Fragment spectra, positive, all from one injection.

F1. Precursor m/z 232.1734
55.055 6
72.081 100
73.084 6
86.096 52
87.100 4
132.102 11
Tentatively ValylIsoleucine, CCC(C)C(NC(=O)C(N)C(C)C)C(=O)O or a related isomer (C11H22N2O3, [M+H]+). Likely class: Carboxylic acids and derivatives. What was isolated is the M+1 isotope of that ion. (p = 0.51). Eluted at 57 s.

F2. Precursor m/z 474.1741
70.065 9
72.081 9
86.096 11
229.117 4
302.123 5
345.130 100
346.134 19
[M+H]+ of C20H23N7O7; best candidate, uncertain: Folinic acid, Nc1nc(=O)c2c([nH]1)NCC(CNc1ccc(C(=O)NC(CCC(=O)O)C(=O)O)cc1)N2C=O. (p = 0.59). Eluted at 61 s.
Ranked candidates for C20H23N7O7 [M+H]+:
0.59 Folinic acid, Nc1nc(=O)c2c([nH]1)NCC(CNc1ccc(C(=O)NC(CCC(=O)O)C(=O)O)cc1)N2C=O
0.09 CN1C(=O)c2nc(N)nc(=O)n2CC1CNc1ccc(C(=O)NC(CCC(=O)O)C(=O)O)cc1
0.08 Nc1nc(O)c2c(n1)NC(CNc1ccc(C(=O)NC(CCC(=O)O)C(=O)O)cc1)CN2C=O
0.07 10-Formyltetrahydrofolate, Nc1nc2c(c(=O)[nH]1)NC(CN(C=O)c1ccc(C(=O)NC(CCC(=O)O)C(=O)O)cc1)CN2
0.17 none of these
Peak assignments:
70.065 C4H8N+
72.081 C4H10N+
86.096 C5H12N+
345.130 C15H17N6O4+ (loss of C5H7NO3)

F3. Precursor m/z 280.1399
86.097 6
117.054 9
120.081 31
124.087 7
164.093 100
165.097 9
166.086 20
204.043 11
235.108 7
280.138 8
Ion formula probably C12H18N5O3+. (p = 0.61). Eluted at 66 s.
Ranked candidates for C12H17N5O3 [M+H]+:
0.07 CN(C)c1ncnc2c1ncn2C1CC(O)C(CO)O1
0.04 N6-Ethyl-deoxyadenosine, CCNc1ncnc2c1ncn2C1CC(O)C(CO)O1
0.89 none of these
Peak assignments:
86.097 C5H12N+ (loss of C7H6N4O3)
117.054 C5H9O3+ (loss of C7H9N5)
120.081 C8H10N+ (loss of C4H8N4O3)
124.087 C6H10N3+ (loss of C6H8N2O3)
164.093 C7H10N5+ (loss of C5H8O3)
166.086 C9H12NO2+ (loss of C3H6N4O)
280.138 C12H18N5O3+ precursor

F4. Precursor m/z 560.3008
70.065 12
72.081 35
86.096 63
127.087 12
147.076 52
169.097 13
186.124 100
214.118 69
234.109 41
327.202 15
Likely formula C23H41N7O9 ([M+H]+, ion C23H42N7O9+). Likely class: Carboxylic acids and derivatives. (p = 0.79). Eluted at 67 s.
Peak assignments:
70.065 C4H8N+
72.081 C4H10N+
86.096 C5H12N+
127.087 C6H11N2O+
147.076 C5H11N2O3+
169.097 C8H13N2O2+
186.124 C8H16N3O2+
214.118 C9H16N3O3+

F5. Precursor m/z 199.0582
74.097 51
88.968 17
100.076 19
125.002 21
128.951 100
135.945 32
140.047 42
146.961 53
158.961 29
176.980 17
Formula: undetermined. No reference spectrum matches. Eluted at 48 s.

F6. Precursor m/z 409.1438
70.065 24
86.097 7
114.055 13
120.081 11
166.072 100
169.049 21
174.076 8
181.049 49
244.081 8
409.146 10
By mass alone: 120.081 C8H10N+, 114.055 C5H8NO2+, 86.097 C5H12N+, 70.065 C4H8N+. Formula: undetermined. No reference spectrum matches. Eluted at 47 s.

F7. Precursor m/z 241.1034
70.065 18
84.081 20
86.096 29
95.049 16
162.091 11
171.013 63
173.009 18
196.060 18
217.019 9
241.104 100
Formula: undetermined. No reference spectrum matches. Eluted at 49 s.

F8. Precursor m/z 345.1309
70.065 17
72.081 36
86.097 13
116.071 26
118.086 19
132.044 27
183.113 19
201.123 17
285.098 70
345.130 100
By mass alone: 118.086 C5H12NO2+, 116.071 C5H10NO2+, 86.097 C5H12N+, 72.081 C4H10N+, 70.065 C4H8N+. Formula: undetermined. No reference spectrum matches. Eluted at 56 s.

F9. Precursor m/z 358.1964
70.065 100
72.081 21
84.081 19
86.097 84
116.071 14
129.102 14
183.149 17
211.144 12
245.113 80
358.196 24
Tentatively Ile-Pro-Glu, CCC(C)C(N)C(=O)N1CCCC1C(=O)NC(CCC(=O)O)C(=O)O or a related isomer (C16H27N3O6, [M+H]+). (p = 0.52). Eluted at 57 s.
Ranked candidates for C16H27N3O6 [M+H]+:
0.13 Ile-Pro-Glu, CCC(C)C(N)C(=O)N1CCCC1C(=O)NC(CCC(=O)O)C(=O)O
0.10 Leu-Pro-Glu, CC(C)CC(N)C(=O)N1CCCC1C(=O)NC(CCC(=O)O)C(=O)O
0.77 none of these
Peak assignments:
70.065 C4H8N+
72.081 C4H10N+
84.081 C5H10N+
86.097 C5H12N+
116.071 C5H10NO2+
129.102 C6H13N2O+
183.149 C10H19N2O+ (loss of C6H9NO5)
211.144 C11H19N2O2+ (loss of C5H9NO4)
245.113 C10H17N2O5+ (loss of C6H11NO)
358.196 C16H28N3O6+ precursor

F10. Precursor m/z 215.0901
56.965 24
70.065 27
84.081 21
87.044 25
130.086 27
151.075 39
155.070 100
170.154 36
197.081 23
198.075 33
Neutral losses: H2O to 197.081, C2H4O2 to 155.070, CH2O2 + H2O to 151.075. By mass alone: 87.044 C4H7O2+, 84.081 C5H10N+, 70.065 C4H8N+. Formula: undetermined. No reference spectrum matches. Eluted at 49 s.

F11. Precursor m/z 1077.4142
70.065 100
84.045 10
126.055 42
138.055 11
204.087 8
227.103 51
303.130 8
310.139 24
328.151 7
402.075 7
Ion formula probably C42H69N4O28+. Another ion of the same compound would help confirm this. (p = 0.70). Eluted at 53 s.
Peak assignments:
70.065 C4H8N+
84.045 C4H6NO+
126.055 C6H8NO2+
138.055 C7H8NO2+
204.087 C8H14NO5+
227.103 C10H15N2O4+
310.139 C14H20N3O5+
328.151 C14H22N3O6+

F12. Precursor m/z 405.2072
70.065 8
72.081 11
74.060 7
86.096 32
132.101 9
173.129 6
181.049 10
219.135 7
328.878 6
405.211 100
By mass alone: 86.096 C5H12N+, 74.060 C3H8NO+, 72.081 C4H10N+, 70.065 C4H8N+. Formula: undetermined. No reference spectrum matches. Eluted at 69 s.

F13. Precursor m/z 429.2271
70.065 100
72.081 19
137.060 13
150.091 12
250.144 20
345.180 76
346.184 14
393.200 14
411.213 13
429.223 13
By mass alone: 72.081 C4H10N+, 70.065 C4H8N+. Formula: undetermined. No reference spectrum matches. Eluted at 52 s.

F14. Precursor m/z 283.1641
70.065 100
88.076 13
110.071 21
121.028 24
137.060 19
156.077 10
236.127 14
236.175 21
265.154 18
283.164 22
Ion formula probably C14H23N2O4+. (p = 0.89). Eluted at 50 s.
Peak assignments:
70.065 C4H8N+
88.076 C4H10NO+ (loss of C10H13NO3)
121.028 C7H5O2+ (loss of C7H18N2O2)
137.060 C8H9O2+ (loss of C6H14N2O2)
236.127 C13H18NO3+ (loss of CH5NO)
265.154 C14H21N2O3+ (loss of H2O)
283.164 C14H23N2O4+ precursor

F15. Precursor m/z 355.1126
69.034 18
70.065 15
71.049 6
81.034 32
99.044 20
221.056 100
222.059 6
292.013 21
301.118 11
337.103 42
Likely formula C15H18N2O8 ([M+H]+, ion C15H19N2O8+). This scan alone may not settle the call. (p = 0.70). Eluted at 67 s.
Peak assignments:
69.034 C4H5O+
70.065 C4H8N+
71.049 C4H7O+
81.034 C5H5O+
99.044 C5H7O2+
221.056 C10H9N2O4+ (loss of C5H10O4)
337.103 C15H17N2O7+ (loss of H2O)

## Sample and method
Organism or sample type: Mus musculus
Instrument: Q Exactive
Preparation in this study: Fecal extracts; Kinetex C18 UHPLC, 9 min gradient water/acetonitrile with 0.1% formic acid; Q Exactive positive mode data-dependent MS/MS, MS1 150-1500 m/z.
Run details: strain: C57BL/6N; material: feces; method: C18 UHPLC, Q Exactive, positive mode
Title: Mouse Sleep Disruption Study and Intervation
Keywords: Sleep Disruption
